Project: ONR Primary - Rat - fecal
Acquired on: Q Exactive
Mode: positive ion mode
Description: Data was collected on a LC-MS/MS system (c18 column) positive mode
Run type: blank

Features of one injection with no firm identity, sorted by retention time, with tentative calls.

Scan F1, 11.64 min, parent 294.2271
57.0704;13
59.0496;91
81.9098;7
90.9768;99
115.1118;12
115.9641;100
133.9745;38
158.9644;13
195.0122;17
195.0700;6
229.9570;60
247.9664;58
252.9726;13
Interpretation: Likely inorganic or metal-containing ion.

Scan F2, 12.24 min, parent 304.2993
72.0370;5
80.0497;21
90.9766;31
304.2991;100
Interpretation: Best ion formula, uncertain: C21H38N+.

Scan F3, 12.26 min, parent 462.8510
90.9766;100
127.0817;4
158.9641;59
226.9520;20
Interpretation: Likely salt cluster ion: C4H8O10Cl2Na6K+.

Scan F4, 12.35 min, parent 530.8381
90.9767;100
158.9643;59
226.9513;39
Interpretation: Likely salt cluster ion: C5H9O12Cl2Na7K+.

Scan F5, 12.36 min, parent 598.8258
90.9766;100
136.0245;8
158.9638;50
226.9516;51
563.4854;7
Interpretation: Likely inorganic or metal-containing ion.

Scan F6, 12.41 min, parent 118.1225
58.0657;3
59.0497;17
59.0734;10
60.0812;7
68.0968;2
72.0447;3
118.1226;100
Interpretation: [M]+ of C6H16NO; best candidate, uncertain: 2-methylcholine, CC(O)C[N+](C)(C)C.
Chance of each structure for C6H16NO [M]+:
  65% 2-methylcholine, CC(O)C[N+](C)(C)C
  7% 3-hydroxypropyl(trimethyl)azanium, C[N+](C)(C)CCCO
  28% other
Peaks:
  m/z 118.1226 C6H16NO+ precursor
  m/z 60.0812 C3H10N+
  m/z 59.0497 C3H7O+
  m/z 58.0657 C3H8N+

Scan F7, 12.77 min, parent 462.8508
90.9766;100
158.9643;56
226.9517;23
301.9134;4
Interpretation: Likely salt cluster ion: C4H8O10Cl2Na6K+.

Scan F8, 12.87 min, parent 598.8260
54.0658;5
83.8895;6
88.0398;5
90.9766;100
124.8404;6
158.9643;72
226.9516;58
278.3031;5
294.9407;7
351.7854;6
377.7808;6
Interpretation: Likely inorganic or metal-containing ion.

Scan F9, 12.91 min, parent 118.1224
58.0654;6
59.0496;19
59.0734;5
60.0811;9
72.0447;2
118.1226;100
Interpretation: [M]+ of C6H16NO; best candidate, uncertain: 2-methylcholine, CC(O)C[N+](C)(C)C. Likely class: Organonitrogen compounds.
Chance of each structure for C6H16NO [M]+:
  66% 2-methylcholine, CC(O)C[N+](C)(C)C
  7% 3-hydroxypropyl(trimethyl)azanium, C[N+](C)(C)CCCO
  27% other
Peaks:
  m/z 118.1226 C6H16NO+ precursor
  m/z 60.0811 C3H10N+
  m/z 59.0496 C3H7O+
  m/z 58.0654 C3H8N+

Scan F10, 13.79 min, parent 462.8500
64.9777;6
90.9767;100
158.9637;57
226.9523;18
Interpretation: Likely salt cluster ion: C4H8O10Cl2Na6K+.

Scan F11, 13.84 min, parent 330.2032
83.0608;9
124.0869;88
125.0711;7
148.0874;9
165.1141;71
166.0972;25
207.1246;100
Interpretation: Candidate ion formulas, none certain: C15H28N3O5+, score 0.15.

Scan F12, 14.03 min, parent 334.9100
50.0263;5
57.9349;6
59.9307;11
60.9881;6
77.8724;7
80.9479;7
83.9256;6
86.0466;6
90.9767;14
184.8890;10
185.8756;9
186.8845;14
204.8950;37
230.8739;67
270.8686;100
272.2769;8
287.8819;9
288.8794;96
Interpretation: Likely inorganic or metal-containing ion.

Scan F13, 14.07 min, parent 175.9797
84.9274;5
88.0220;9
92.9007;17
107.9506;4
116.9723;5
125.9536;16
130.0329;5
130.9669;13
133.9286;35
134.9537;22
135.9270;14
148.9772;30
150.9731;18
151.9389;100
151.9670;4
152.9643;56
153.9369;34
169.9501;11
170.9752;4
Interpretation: Likely inorganic or metal-containing ion.

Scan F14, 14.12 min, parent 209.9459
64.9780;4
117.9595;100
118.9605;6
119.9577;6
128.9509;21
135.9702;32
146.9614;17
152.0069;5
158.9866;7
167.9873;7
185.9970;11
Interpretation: Likely inorganic or metal-containing ion.

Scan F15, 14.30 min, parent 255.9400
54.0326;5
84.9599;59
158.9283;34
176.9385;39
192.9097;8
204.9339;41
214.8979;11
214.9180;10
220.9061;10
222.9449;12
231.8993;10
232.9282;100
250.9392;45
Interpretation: Likely inorganic or metal-containing ion.
